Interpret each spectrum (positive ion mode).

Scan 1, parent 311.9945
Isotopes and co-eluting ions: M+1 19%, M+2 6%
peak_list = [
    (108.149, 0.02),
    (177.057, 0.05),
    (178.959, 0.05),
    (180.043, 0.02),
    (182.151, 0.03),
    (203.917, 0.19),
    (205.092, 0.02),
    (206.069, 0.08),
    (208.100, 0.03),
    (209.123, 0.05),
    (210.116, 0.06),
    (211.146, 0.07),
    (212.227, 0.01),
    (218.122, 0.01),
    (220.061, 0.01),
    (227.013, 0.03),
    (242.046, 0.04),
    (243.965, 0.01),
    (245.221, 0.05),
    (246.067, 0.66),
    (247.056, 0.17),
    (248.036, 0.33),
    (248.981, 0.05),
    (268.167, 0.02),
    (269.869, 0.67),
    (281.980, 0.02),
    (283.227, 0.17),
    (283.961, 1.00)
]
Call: Likely inorganic or metal-containing ion. A better scan would help confirm this. RT 168 s. CE 35.

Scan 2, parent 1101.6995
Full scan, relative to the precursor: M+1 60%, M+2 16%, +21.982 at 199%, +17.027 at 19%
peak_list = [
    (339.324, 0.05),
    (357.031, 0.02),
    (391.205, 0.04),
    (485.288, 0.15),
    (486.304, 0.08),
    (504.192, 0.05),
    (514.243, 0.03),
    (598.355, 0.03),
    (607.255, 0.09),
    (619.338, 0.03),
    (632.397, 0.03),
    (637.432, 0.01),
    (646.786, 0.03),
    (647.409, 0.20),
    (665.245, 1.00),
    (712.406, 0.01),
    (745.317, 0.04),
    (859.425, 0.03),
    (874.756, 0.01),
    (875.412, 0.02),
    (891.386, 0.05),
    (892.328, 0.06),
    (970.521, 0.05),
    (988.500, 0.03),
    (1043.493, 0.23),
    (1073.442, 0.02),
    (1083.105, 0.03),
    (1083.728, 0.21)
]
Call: Fragment formulas: 745.317 C38H45N6O10+, 665.245 C33H37N4O11+. Tentatively Aureobasidin A, CCC(C)C1NC(=O)C2CCCN2C(=O)C(Cc2ccccc2)N(C)C(=O)C(Cc2ccccc2)NC(=O)C(C(C)C)N(C)C(=O)C(C(C)CC)OC(=O)C(C(C)(C)O)N(C)C(=O)C(CC(C)C)NC(=O)C(C(C)C)N(C)C1=O or a related isomer (C60H92N8O11, [M+H]+). RT 169 s. CE 35.
Candidates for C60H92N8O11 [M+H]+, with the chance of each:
  Aureobasidin A, CCC(C)C1NC(=O)C2CCCN2C(=O)C(Cc2ccccc2)N(C)C(=O)C(Cc2ccccc2)NC(=O)C(C(C)C)N(C)C(=O)C(C(C)CC)OC(=O)C(C(C)(C)O)N(C)C(=O)C(CC(C)C)NC(=O)C(C(C)C)N(C)C1=O, p=56%
  something else, p=44%

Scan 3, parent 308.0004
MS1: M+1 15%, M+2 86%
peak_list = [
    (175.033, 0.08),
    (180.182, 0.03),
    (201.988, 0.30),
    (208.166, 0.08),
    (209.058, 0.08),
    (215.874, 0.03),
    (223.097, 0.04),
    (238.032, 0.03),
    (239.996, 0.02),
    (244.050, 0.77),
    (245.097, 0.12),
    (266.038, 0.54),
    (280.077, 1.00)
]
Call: Likely inorganic or metal-containing ion. A better scan would help confirm this. RT 175 s. CE 35.

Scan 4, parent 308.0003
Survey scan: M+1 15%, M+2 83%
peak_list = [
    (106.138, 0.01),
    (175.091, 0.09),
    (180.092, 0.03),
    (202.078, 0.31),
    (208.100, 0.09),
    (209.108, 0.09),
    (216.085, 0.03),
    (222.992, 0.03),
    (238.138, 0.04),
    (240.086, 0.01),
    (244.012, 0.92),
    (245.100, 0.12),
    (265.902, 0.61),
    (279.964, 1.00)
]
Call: Likely inorganic or metal-containing ion. A better scan would help confirm this. RT 172 s. CE 35.

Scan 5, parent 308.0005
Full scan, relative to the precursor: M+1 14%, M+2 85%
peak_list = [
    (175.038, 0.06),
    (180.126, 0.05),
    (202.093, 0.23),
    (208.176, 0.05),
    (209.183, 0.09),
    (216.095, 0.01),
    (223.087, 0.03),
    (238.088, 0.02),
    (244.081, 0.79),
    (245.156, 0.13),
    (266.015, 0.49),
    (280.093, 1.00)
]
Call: Likely inorganic or metal-containing ion. A better scan would help confirm this. RT 179 s. CE 35.

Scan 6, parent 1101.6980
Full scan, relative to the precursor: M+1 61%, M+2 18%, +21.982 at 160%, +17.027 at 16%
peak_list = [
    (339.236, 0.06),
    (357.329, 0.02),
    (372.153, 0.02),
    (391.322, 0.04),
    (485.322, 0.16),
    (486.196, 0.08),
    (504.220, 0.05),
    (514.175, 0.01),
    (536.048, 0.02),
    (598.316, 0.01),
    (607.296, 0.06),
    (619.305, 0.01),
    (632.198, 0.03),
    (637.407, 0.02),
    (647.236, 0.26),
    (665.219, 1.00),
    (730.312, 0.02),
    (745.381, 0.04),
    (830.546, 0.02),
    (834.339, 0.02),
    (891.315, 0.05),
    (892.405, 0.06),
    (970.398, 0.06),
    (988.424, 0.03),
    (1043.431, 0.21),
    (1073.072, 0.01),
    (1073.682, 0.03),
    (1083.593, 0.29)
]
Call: Tentatively Aureobasidin A, CCC(C)C1NC(=O)C2CCCN2C(=O)C(Cc2ccccc2)N(C)C(=O)C(Cc2ccccc2)NC(=O)C(C(C)C)N(C)C(=O)C(C(C)CC)OC(=O)C(C(C)(C)O)N(C)C(=O)C(CC(C)C)NC(=O)C(C(C)C)N(C)C1=O or a related isomer (C60H92N8O11, [M+H]+). A better scan would help confirm this. RT 179 s. CE 35.
Candidates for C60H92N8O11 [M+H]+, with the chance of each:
  Aureobasidin A, CCC(C)C1NC(=O)C2CCCN2C(=O)C(Cc2ccccc2)N(C)C(=O)C(Cc2ccccc2)NC(=O)C(C(C)C)N(C)C(=O)C(C(C)CC)OC(=O)C(C(C)(C)O)N(C)C(=O)C(CC(C)C)NC(=O)C(C(C)C)N(C)C1=O, p=52%
  something else, p=48%

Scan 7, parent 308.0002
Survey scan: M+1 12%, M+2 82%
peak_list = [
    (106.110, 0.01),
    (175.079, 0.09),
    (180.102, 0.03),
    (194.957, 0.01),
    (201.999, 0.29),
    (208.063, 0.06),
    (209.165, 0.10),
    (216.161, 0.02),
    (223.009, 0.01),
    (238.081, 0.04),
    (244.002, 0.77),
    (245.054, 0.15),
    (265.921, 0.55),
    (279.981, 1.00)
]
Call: Likely inorganic or metal-containing ion. A better scan would help confirm this. RT 173 s. CE 35.

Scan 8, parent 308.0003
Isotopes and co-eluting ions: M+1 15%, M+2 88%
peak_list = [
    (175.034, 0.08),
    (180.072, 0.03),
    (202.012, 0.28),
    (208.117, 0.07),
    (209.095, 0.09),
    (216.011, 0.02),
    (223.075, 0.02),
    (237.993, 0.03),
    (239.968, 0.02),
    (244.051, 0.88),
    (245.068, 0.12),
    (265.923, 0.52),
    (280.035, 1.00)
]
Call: Likely inorganic or metal-containing ion. A better scan would help confirm this. RT 178 s. CE 35.

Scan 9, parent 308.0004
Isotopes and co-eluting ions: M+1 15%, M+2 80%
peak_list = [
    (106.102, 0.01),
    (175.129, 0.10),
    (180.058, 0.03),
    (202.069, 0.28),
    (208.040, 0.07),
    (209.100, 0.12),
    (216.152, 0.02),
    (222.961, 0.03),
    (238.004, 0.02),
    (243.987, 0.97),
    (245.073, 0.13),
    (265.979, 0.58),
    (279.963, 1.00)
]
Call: Likely inorganic or metal-containing ion. RT 168 s. CE 35.

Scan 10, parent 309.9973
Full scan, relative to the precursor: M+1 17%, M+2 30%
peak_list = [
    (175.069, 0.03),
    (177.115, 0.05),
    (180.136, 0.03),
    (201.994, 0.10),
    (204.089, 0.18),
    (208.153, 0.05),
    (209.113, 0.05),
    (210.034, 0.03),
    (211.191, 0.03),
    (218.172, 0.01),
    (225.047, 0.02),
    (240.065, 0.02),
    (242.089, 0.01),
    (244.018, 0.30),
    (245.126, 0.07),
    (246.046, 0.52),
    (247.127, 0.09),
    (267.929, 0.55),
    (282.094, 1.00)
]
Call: Likely inorganic or metal-containing ion. A better scan would help confirm this. RT 178 s. CE 35.

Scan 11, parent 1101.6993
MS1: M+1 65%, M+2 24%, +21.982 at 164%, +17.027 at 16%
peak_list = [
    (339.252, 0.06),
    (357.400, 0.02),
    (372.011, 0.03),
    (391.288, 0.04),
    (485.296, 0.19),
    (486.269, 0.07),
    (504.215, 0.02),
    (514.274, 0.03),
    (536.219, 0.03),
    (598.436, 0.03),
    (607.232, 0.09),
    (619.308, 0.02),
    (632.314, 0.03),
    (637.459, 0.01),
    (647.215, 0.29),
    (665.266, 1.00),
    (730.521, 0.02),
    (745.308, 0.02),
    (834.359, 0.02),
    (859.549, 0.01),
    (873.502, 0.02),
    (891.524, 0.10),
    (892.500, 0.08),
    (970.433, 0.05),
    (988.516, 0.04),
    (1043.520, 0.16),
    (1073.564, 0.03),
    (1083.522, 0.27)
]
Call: Tentatively Aureobasidin A, CCC(C)C1NC(=O)C2CCCN2C(=O)C(Cc2ccccc2)N(C)C(=O)C(Cc2ccccc2)NC(=O)C(C(C)C)N(C)C(=O)C(C(C)CC)OC(=O)C(C(C)(C)O)N(C)C(=O)C(CC(C)C)NC(=O)C(C(C)C)N(C)C1=O or a related isomer (C60H92N8O11, [M+H]+). A better scan would help confirm this. RT 177 s. CE 35.
Candidates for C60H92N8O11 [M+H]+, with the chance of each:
  Aureobasidin A, CCC(C)C1NC(=O)C2CCCN2C(=O)C(Cc2ccccc2)N(C)C(=O)C(Cc2ccccc2)NC(=O)C(C(C)C)N(C)C(=O)C(C(C)CC)OC(=O)C(C(C)(C)O)N(C)C(=O)C(CC(C)C)NC(=O)C(C(C)C)N(C)C1=O, p=52%
  something else, p=48%

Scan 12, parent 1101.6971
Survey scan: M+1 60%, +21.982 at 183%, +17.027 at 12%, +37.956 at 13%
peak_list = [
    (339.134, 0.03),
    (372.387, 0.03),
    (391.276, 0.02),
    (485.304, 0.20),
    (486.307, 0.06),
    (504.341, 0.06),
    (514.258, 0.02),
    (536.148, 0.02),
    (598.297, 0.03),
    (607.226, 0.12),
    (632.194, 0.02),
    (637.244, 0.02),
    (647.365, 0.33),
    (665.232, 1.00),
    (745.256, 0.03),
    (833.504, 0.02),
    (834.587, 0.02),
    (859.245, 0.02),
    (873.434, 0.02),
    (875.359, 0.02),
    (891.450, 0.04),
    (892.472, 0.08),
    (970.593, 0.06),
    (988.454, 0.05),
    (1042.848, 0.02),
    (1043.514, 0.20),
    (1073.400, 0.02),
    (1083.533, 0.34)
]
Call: Tentatively Aureobasidin A, CCC(C)C1NC(=O)C2CCCN2C(=O)C(Cc2ccccc2)N(C)C(=O)C(Cc2ccccc2)NC(=O)C(C(C)C)N(C)C(=O)C(C(C)CC)OC(=O)C(C(C)(C)O)N(C)C(=O)C(CC(C)C)NC(=O)C(C(C)C)N(C)C1=O or a related isomer (C60H92N8O11, [M+H]+). A better scan would help confirm this. RT 173 s. CE 35.
Candidates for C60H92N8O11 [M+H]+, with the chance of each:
  Aureobasidin A, CCC(C)C1NC(=O)C2CCCN2C(=O)C(Cc2ccccc2)N(C)C(=O)C(Cc2ccccc2)NC(=O)C(C(C)C)N(C)C(=O)C(C(C)CC)OC(=O)C(C(C)(C)O)N(C)C(=O)C(CC(C)C)NC(=O)C(C(C)C)N(C)C1=O, p=52%
  something else, p=48%

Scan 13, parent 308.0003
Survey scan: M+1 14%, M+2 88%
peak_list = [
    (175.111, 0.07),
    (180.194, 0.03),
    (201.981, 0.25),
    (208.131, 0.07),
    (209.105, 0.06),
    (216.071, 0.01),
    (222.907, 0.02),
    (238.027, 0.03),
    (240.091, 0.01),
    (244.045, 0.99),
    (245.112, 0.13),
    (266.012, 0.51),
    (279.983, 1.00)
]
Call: Likely inorganic or metal-containing ion. A better scan would help confirm this. RT 170 s. CE 35.

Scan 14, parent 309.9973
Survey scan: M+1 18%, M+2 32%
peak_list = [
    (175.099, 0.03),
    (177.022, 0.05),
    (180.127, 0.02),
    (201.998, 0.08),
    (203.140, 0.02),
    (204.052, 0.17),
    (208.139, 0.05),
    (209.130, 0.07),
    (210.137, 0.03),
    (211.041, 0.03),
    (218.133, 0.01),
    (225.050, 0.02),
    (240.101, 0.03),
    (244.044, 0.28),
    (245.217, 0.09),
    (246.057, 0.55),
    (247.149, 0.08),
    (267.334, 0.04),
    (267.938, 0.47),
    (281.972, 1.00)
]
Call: Likely inorganic or metal-containing ion. A better scan would help confirm this. RT 170 s. CE 35.

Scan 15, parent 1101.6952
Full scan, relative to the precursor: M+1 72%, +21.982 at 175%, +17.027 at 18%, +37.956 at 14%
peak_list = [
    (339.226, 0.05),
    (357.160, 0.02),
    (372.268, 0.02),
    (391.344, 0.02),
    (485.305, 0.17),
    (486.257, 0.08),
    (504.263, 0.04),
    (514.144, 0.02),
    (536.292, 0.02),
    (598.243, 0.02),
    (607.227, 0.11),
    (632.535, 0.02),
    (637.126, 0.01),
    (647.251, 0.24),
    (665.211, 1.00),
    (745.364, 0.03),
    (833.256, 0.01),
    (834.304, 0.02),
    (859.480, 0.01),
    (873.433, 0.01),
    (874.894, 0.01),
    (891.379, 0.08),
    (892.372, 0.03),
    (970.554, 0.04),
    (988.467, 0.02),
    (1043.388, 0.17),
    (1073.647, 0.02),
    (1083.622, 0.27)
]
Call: Tentatively Aureobasidin A, CCC(C)C1NC(=O)C2CCCN2C(=O)C(Cc2ccccc2)N(C)C(=O)C(Cc2ccccc2)NC(=O)C(C(C)C)N(C)C(=O)C(C(C)CC)OC(=O)C(C(C)(C)O)N(C)C(=O)C(CC(C)C)NC(=O)C(C(C)C)N(C)C1=O or a related isomer (C60H92N8O11, [M+H]+). RT 174 s. CE 35.
Candidates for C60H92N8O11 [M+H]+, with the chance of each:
  Aureobasidin A, CCC(C)C1NC(=O)C2CCCN2C(=O)C(Cc2ccccc2)N(C)C(=O)C(Cc2ccccc2)NC(=O)C(C(C)C)N(C)C(=O)C(C(C)CC)OC(=O)C(C(C)(C)O)N(C)C(=O)C(CC(C)C)NC(=O)C(C(C)C)N(C)C1=O, p=56%
  something else, p=44%

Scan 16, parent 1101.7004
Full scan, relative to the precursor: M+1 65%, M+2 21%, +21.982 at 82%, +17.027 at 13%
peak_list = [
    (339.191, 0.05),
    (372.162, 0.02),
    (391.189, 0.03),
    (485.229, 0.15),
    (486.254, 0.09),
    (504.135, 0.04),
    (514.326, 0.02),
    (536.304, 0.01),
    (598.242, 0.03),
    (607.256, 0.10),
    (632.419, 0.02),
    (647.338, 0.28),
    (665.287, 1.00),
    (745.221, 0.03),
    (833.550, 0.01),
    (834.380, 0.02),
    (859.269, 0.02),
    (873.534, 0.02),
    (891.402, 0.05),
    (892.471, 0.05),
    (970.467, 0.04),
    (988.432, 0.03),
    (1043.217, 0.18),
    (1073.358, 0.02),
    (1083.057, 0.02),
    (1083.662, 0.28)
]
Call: Tentatively Aureobasidin A, CCC(C)C1NC(=O)C2CCCN2C(=O)C(Cc2ccccc2)N(C)C(=O)C(Cc2ccccc2)NC(=O)C(C(C)C)N(C)C(=O)C(C(C)CC)OC(=O)C(C(C)(C)O)N(C)C(=O)C(CC(C)C)NC(=O)C(C(C)C)N(C)C1=O or a related isomer (C60H92N8O11, [M+H]+). RT 167 s. CE 35.
Candidates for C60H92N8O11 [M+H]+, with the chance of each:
  Aureobasidin A, CCC(C)C1NC(=O)C2CCCN2C(=O)C(Cc2ccccc2)N(C)C(=O)C(Cc2ccccc2)NC(=O)C(C(C)C)N(C)C(=O)C(C(C)CC)OC(=O)C(C(C)(C)O)N(C)C(=O)C(CC(C)C)NC(=O)C(C(C)C)N(C)C1=O, p=56%
  something else, p=44%

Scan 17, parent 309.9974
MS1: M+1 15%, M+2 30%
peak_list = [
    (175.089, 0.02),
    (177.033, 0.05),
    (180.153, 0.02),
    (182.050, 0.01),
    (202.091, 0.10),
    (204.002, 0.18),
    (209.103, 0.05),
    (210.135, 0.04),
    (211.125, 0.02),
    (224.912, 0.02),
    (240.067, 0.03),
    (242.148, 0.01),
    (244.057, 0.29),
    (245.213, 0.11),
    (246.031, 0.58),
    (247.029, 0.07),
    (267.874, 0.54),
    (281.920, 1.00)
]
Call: Likely inorganic or metal-containing ion. A better scan would help confirm this. RT 180 s. CE 35.

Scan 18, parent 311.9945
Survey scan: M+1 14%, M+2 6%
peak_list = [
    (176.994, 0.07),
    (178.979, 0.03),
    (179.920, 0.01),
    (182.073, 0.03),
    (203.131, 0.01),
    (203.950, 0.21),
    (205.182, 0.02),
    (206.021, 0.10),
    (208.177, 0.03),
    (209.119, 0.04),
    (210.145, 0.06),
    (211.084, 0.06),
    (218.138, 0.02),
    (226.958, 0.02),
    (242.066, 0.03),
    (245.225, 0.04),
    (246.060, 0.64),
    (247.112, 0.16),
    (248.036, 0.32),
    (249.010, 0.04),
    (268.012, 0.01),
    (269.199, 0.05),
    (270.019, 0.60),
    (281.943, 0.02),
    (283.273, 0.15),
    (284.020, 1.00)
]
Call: Likely inorganic or metal-containing ion. A better scan would help confirm this. RT 171 s. CE 35.

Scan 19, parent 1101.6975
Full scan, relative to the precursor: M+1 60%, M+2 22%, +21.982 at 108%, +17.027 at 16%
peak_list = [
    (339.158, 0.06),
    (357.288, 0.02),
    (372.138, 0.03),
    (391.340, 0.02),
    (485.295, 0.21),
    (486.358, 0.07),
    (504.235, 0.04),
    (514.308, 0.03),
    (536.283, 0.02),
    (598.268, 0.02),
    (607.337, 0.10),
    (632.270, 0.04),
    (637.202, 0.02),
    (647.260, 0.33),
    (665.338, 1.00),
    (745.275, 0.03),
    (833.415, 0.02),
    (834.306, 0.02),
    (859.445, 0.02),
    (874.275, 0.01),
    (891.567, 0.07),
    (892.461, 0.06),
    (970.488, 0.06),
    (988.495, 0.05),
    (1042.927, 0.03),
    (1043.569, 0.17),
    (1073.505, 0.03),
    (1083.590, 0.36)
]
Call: Tentatively Aureobasidin A, CCC(C)C1NC(=O)C2CCCN2C(=O)C(Cc2ccccc2)N(C)C(=O)C(Cc2ccccc2)NC(=O)C(C(C)C)N(C)C(=O)C(C(C)CC)OC(=O)C(C(C)(C)O)N(C)C(=O)C(CC(C)C)NC(=O)C(C(C)C)N(C)C1=O or a related isomer (C60H92N8O11, [M+H]+). A better scan would help confirm this. RT 171 s. CE 35.
Candidates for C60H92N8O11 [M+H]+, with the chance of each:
  Aureobasidin A, CCC(C)C1NC(=O)C2CCCN2C(=O)C(Cc2ccccc2)N(C)C(=O)C(Cc2ccccc2)NC(=O)C(C(C)C)N(C)C(=O)C(C(C)CC)OC(=O)C(C(C)(C)O)N(C)C(=O)C(CC(C)C)NC(=O)C(C(C)C)N(C)C1=O, p=52%
  something else, p=48%

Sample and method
Species named by the depositors: Brassica oleracea var. capitata
Acquired on: LTQ-FT (Thermo Fisher Scientific)
Sample metadata: cultivar: Satsuki Jouou; tissue: leaf; organism: Brassica oleracea var. capitata
Title: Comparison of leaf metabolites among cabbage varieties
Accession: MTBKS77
